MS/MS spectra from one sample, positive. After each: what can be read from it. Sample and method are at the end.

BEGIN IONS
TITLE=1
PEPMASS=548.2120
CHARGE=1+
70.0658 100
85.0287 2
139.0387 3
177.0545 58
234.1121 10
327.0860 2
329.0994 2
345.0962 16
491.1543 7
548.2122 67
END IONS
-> Ion C27H34NO11+, likely [M+H]+ of C27H33NO11; structure open. This scan alone may not settle the call. Confidence 0.89. Retention time: 1.9 min.
Assigned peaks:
70.0658: C4H8N+
177.0545: C10H9O3+
234.1121: C13H16NO3+
345.0962: C18H17O7+
491.1543: C24H27O11+ (loss of C3H7N)
548.2122: C27H34NO11+ (precursor)

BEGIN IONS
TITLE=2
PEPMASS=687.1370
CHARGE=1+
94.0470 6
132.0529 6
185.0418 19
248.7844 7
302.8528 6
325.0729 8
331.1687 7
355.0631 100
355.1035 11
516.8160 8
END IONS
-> Formula candidates: C32H31O15S+ (65% of fragment height). Retention time: 2.3 min.

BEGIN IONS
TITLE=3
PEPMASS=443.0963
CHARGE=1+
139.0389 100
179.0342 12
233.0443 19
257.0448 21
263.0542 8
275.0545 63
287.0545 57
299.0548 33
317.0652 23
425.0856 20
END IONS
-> Ion C22H19O10+, likely [M+H]+ of C22H18O10; structure open. Confidence 0.86. Retention time: 2.3 min.
Assigned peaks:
139.0389: C7H7O3+
179.0342: C9H7O4+
233.0443: C12H9O5+
257.0448: C14H9O5+
263.0542: C13H11O6+
275.0545: C14H11O6+
287.0545: C15H11O6+
299.0548: C16H11O6+
317.0652: C16H13O7+
425.0856: C22H17O9+ (loss of H2O)
Chance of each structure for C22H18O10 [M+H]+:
O=C(c1cc(O)c(O)c(O)c1)C1(c2cc(O)cc(O)c2)Oc2cc(O)cc(O)c2CC1O, p=4%
O=C(O)c1ccc(O)c(O)c1C1Cc2c(O)cc(O)cc2OC1c1cc(O)c(O)c(O)c1, p=3%
O=C1C=C2OC(C(=O)c3cc(O)c(O)c(O)c3)(c3cc(O)c(O)c(O)c3)CCC2=C(O)C1, p=3%
other, p=90%

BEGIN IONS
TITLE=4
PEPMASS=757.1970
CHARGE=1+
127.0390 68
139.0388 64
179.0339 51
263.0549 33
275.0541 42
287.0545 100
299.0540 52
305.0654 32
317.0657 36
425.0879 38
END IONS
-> [M+H]+ of C36H36O18; a weak lead is OCC1OC(OC2Cc3c(O)cc(O)c(C4c5c(O)cc(O)cc5OC(c5ccc(O)c(O)c5)C4O)c3OC2c2cc(O)c(O)c(O)c2)C(O)C(O)C1O or something close to it. Confidence 0.50. Retention time: 2.3 min.
Assigned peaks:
139.0388: C7H7O3+
179.0339: C9H7O4+
263.0549: C13H11O6+
275.0541: C14H11O6+
287.0545: C15H11O6+
299.0540: C16H11O6+
305.0654: C15H13O7+
317.0657: C16H13O7+
425.0879: C22H17O9+
Chance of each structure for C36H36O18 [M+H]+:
OCC1OC(OC2Cc3c(O)cc(O)c(C4c5c(O)cc(O)cc5OC(c5ccc(O)c(O)c5)C4O)c3OC2c2cc(O)c(O)c(O)c2)C(O)C(O)C1O, p=7%
OCC1OC(OC2Cc3c(O)cc(O)c(C4c5c(O)cc(O)cc5OC(c5cc(O)c(O)c(O)c5)C4O)c3OC2c2ccc(O)c(O)c2)C(O)C(O)C1O (in silico), p=5%
other, p=88%

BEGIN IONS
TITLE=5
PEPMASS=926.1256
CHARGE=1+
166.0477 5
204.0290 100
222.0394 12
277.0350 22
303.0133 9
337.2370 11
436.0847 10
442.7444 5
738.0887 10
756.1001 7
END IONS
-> Ion formula probably C40H32NO25+. Confidence 0.74. Retention time: 2.9 min.
Assigned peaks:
204.0290: C10H6NO4+
222.0394: C10H8NO5+
277.0350: C13H9O7+
738.0887: C30H26O22+•

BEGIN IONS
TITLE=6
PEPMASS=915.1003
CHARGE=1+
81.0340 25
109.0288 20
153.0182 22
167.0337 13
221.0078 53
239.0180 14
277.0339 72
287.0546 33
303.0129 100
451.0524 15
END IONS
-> Low-mass fragments fit 109.0288 C6H5O2+, 81.0340 C5H5O+. Retention time: 3.6 min.

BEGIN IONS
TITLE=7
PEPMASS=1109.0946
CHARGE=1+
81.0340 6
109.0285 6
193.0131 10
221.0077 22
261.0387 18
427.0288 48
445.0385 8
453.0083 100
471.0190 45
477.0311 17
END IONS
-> Low-mass fragments fit 109.0285 C6H5O2+, 81.0340 C5H5O+. Retention time: 3.7 min.

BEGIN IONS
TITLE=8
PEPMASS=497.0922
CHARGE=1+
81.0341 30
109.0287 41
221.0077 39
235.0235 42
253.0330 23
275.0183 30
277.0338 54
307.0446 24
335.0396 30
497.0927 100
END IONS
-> Ion C21H21O14+, likely [M+H]+ of C21H20O14; structure open. Confidence 0.81. Retention time: 3.8 min.
Assigned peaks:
81.0341: C5H5O+
109.0287: C6H5O2+
235.0235: C11H7O6+
275.0183: C13H7O7+
277.0338: C13H9O7+
307.0446: C14H11O8+
335.0396: C15H11O9+
497.0927: C21H21O14+ (precursor)

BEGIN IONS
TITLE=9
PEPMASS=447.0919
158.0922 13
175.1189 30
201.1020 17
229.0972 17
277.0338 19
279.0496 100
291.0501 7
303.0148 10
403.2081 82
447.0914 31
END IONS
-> Ion formula probably C21H19O11+. Retention time: 3.8 min.

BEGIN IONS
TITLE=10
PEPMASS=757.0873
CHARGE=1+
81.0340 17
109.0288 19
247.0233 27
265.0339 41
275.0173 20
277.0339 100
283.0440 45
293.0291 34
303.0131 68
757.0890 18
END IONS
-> Ion formula probably C33H25O21+. Confidence 0.88. Retention time: 3.9 min.
Assigned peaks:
81.0340: C5H5O+
109.0288: C6H5O2+
247.0233: C12H7O6+
265.0339: C12H9O7+
277.0339: C13H9O7+
283.0440: C12H11O8+
293.0291: C13H9O8+
757.0890: C33H25O21+ (precursor)

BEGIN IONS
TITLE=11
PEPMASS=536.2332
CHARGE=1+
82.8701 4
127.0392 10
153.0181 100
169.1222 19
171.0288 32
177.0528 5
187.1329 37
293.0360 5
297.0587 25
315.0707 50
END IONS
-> Ion formula probably C23H38NO13+. Confidence 0.82. Retention time: 4.0 min.
Assigned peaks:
153.0181: C7H5O4+
169.1222: C10H17O2+
171.0288: C7H7O5+
187.1329: C10H19O3+
293.0360: C6H13O13+
315.0707: C13H15O9+

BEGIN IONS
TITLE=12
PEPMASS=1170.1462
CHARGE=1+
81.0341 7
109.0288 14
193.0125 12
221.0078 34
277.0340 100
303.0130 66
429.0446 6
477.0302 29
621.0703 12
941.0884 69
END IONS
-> Low-mass fragments fit 109.0288 C6H5O2+, 81.0341 C5H5O+. Retention time: 4.0 min.

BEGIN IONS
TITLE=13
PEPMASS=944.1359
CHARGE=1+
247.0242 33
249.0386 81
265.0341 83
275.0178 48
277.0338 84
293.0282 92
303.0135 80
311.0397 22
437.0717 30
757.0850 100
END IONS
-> Ion C40H34NO26+, likely [M+NH4]+ of C40H30O26; structure open. Confidence 0.95. Retention time: 4.0 min.
Assigned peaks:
247.0242: C12H7O6+
249.0386: C12H9O6+
265.0341: C12H9O7+
275.0178: C13H7O7+
277.0338: C13H9O7+
293.0282: C13H9O8+
311.0397: C13H11O9+
437.0717: C19H17O12+
Chance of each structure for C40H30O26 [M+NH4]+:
O=C(OC1OC2COC(=O)c3cc(O)c(O)c(O)c3-c3c(cc(O)c(O)c3O)C(=O)OC3C2OC(=O)C2(O)CC(O)C4(O)Oc5c(O)c(O)cc(c5C24)C(=O)OC13)c1cc(O)c(O)c(O)c1, p=10%
other, p=90%

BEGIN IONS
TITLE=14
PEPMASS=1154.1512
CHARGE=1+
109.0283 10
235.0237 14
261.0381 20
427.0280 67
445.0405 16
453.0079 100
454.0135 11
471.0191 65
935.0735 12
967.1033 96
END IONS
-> Low-mass fragments fit 109.0283 C6H5O2+. Retention time: 4.1 min.

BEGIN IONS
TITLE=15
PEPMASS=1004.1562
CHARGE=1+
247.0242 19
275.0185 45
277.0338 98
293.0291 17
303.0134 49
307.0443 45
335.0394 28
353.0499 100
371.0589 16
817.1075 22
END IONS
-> Ion C42H38NO28+, likely [M+NH4]+ of C42H34O28; structure open. Likely class: Tannins. Confidence 0.75. Retention time: 4.2 min.
Assigned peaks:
247.0242: C12H7O6+
275.0185: C13H7O7+
277.0338: C13H9O7+
293.0291: C13H9O8+
307.0443: C14H11O8+
335.0394: C15H11O9+
353.0499: C15H13O10+
817.1075: C35H29O23+
Chance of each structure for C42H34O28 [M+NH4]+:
methyl neochebulagate, COC(=O)C1OC(=O)c2cc(O)c(O)c(O)c2C1C(CC(=O)O)C(=O)OC1C2COC(=O)c3cc(O)c(O)c(O)c3-c3c(cc(O)c(O)c3O)C(=O)OC1C(O)C(OC(=O)c1cc(O)c(O)c(O)c1)O2, p=10%
COC(=O)CC(C(=O)OC1C2COC(=O)c3cc(O)c(O)c(O)c3-c3c(cc(O)c(O)c3O)C(=O)OC1C(O)C(OC(=O)c1cc(O)c(O)c(O)c1)O2)C1c2c(cc(O)c(O)c2O)C(=O)OC1C(=O)O, p=9%
other, p=81%

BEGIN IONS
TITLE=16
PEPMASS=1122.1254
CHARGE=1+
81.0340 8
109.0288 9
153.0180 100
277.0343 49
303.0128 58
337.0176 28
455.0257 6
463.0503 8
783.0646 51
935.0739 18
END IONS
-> [M+NH4]+ of C48H32O31; a weak lead is O=C(OC1OC2COC(=O)c3cc(c(O)c(O)c3O)-c3c(cc(O)c(Oc4c(C(=O)O)cc(O)c(O)c4O)c3O)C(=O)OC2C2OC(=O)c3cc(O)c(O)c(O)c3-c3c(cc(O)c(O)c3O)C(=O)OC12)c1cc(O)c(O)c(O)c1 or something close to it. Likely class: Tannins. Confidence 0.52. Retention time: 4.3 min.
Assigned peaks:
81.0340: C5H5O+
109.0288: C6H5O2+
153.0180: C7H5O4+
277.0343: C13H9O7+
455.0257: C21H11O12+
463.0503: C20H15O13+
783.0646: C34H23O22+

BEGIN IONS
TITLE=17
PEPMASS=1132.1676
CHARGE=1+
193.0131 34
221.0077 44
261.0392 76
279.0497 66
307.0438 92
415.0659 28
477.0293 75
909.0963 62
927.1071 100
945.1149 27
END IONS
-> Unknown. Retention time: 4.4 min.

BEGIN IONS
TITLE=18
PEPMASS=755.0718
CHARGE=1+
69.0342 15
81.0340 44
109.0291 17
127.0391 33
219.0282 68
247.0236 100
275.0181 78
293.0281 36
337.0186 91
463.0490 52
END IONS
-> Low-mass fragments fit 81.0340 C5H5O+. Retention time: 4.5 min.

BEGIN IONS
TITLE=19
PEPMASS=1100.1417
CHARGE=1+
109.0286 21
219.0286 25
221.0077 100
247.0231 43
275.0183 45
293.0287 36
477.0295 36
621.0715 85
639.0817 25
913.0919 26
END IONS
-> Low-mass fragments fit 109.0286 C6H5O2+. Retention time: 4.5 min.

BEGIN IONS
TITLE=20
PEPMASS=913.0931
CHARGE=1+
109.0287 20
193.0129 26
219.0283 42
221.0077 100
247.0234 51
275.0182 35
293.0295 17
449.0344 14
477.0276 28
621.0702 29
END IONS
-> Ion formula probably C39H29O26+. Confidence 0.59. Retention time: 4.5 min.
Assigned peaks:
109.0287: C6H5O2+
193.0129: C9H5O5+
219.0283: C11H7O5+
247.0234: C12H7O6+
275.0182: C13H7O7+
293.0295: C13H9O8+
449.0344: C19H13O13+
621.0702: C26H21O18+

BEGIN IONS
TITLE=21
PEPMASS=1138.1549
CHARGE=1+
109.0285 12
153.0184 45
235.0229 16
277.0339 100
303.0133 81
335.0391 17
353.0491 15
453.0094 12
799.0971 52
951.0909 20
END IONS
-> Low-mass fragments fit 109.0285 C6H5O2+. Retention time: 4.5 min.

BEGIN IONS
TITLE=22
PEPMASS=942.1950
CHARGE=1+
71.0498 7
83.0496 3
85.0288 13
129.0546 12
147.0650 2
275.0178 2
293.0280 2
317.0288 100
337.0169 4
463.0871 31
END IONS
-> Low-mass fragments fit 129.0546 C6H9O3+, 85.0288 C4H5O2+. Retention time: 4.6 min.

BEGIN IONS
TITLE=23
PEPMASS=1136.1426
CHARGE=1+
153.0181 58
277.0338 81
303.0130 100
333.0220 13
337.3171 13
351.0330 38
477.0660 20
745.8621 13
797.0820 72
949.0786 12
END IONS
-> Unassigned. Retention time: 4.6 min.

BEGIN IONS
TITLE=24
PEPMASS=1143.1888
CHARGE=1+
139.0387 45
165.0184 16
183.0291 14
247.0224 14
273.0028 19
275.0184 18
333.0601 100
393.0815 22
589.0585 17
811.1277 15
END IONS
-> Low-mass fragments fit 139.0387 C7H7O3+. Retention time: 4.8 min.

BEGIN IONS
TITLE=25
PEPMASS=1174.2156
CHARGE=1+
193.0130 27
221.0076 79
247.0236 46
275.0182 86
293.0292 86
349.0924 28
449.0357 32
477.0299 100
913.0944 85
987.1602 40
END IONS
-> Unknown. Retention time: 4.9 min.

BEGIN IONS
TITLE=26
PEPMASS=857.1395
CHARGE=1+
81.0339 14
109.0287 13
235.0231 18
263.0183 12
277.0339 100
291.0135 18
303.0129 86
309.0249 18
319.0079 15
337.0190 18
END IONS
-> Ion formula probably C38H33O23+. Confidence 0.61. Retention time: 5.4 min.
Assigned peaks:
81.0339: C5H5O+
109.0287: C6H5O2+
235.0231: C11H7O6+
263.0183: C12H7O7+
277.0339: C13H9O7+
291.0135: C13H7O8+
309.0249: C13H9O9+
337.0190: C14H9O10+

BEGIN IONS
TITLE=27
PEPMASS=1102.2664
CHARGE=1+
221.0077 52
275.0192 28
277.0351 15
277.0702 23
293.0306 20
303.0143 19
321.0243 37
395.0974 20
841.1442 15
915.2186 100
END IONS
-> Unknown. Retention time: 5.8 min.

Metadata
Sample origin: Boswellia sacra
Acquired on: Orbitrap Fusion
Sample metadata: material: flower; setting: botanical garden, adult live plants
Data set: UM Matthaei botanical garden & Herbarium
Tags: Plant peptides
